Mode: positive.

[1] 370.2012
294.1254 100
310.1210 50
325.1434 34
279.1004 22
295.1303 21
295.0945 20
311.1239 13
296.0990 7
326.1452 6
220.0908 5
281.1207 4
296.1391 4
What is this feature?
Composition C22H28NO4+; not identified further. A better scan would help confirm this. Retention time: 3.7 min.
Peak assignments: 294.1254 C19H18O3+• | 310.1210 C19H18O4+• | 325.1434 C20H21O4+ loss of C2H7N

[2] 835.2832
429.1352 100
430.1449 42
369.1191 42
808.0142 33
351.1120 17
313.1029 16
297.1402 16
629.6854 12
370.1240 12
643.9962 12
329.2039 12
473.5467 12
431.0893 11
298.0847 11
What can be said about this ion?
Composition C34H52NaO22+; not identified further. A better scan would help confirm this. Retention time: 2.7 min.
Peak assignments: 298.0847 C17H14O5+• | 313.1029 C16H18NaO5+ | 351.1120 C10H23O13+ | 369.1191 C17H21O9+ | 429.1352 C17H26NaO11+

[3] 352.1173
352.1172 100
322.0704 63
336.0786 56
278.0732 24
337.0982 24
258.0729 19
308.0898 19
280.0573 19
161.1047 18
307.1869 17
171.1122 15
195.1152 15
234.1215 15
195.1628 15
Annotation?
Tentative composition C20H18NO5+. Much of the strong signal is not assigned to this ion. Retention time: 3.7 min.

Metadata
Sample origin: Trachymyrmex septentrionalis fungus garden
Instrument: maXis
Material: fungus garden
Extract: dichloromethane/methanol
Method: C18 reversed phase, ESI, maXis Q-TOF
Title: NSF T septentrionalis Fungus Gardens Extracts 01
